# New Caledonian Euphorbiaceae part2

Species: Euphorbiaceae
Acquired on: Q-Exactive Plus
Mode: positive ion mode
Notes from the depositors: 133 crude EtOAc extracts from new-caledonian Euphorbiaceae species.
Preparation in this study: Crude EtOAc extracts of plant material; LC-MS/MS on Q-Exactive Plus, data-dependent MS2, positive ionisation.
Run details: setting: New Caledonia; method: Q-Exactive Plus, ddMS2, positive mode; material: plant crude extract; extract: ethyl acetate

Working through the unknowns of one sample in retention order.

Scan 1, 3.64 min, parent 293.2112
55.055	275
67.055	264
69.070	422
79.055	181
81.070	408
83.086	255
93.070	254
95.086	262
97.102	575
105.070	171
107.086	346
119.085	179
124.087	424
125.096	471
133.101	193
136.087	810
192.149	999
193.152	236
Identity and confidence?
By mass alone: 133.101 C10H13+, 125.096 C8H13O+, 119.085 C9H11+, 107.086 C8H11+, 105.070 C8H9+, 97.102 C7H13+, 95.086 C7H11+, 93.070 C7H9+, 83.086 C6H11+, 81.070 C6H9+, 79.055 C6H7+, 69.070 C5H9+, 67.055 C5H7+, 55.055 C4H7+.

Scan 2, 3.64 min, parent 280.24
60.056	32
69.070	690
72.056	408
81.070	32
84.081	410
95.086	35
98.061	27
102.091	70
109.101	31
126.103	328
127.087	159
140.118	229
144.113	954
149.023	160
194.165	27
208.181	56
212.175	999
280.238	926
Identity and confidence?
By mass alone: 144.113 C6H14N3O+, 140.118 C7H14N3+, 127.087 C6H11N2O+, 126.103 C6H12N3+, 102.091 C5H12NO+, 84.081 C5H10N+, 72.056 C2H6N3+, 69.070 C5H9+. Often a marker: 84.081 (lysine or pipecolate immonium); isomers are possible.

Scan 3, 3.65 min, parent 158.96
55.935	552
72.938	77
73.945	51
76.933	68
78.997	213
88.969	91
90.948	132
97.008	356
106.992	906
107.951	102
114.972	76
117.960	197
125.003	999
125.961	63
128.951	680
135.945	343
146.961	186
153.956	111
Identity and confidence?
Likely inorganic or metal-containing ion. Confidence 0.80.

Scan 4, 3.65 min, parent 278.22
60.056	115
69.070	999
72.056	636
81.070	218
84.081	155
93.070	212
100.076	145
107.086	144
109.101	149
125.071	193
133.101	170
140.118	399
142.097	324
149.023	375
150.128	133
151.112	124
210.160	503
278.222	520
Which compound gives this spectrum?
By mass alone: 142.097 C6H12N3O+, 140.118 C7H14N3+, 109.101 C8H13+, 100.076 C5H10NO+, 84.081 C5H10N+, 81.070 C6H9+, 72.056 C2H6N3+, 69.070 C5H9+. Often a marker: 84.081 (lysine or pipecolate immonium); isomers are possible.

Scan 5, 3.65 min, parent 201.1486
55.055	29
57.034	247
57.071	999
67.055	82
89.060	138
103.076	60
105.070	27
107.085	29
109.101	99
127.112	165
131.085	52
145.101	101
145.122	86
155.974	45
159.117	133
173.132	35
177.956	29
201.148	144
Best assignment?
By mass alone: 127.112 C8H15O+, 109.101 C8H13+, 103.076 C5H11O2+, 89.060 C4H9O2+, 67.055 C5H7+, 57.071 C4H9+, 57.034 C3H5O+.

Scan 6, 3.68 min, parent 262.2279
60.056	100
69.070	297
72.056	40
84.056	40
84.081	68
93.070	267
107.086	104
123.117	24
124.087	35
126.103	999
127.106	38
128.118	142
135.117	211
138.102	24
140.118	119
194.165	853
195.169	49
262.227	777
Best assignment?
By mass alone: 140.118 C7H14N3+, 135.117 C10H15+, 128.118 C6H14N3+, 126.103 C6H12N3+, 107.086 C8H11+, 93.070 C7H9+, 84.081 C5H10N+, 69.070 C5H9+.

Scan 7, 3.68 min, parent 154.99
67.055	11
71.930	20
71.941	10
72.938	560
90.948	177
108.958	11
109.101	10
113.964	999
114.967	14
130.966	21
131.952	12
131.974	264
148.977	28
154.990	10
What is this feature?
Likely inorganic or metal-containing ion. Confidence 0.80.

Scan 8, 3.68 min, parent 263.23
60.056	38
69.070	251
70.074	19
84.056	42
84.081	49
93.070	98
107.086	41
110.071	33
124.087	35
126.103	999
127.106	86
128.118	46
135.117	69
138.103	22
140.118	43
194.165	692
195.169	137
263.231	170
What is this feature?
Best ion formula, uncertain: C16H28N3+. What was isolated is the M+1 isotope of that ion. Confidence 0.67.
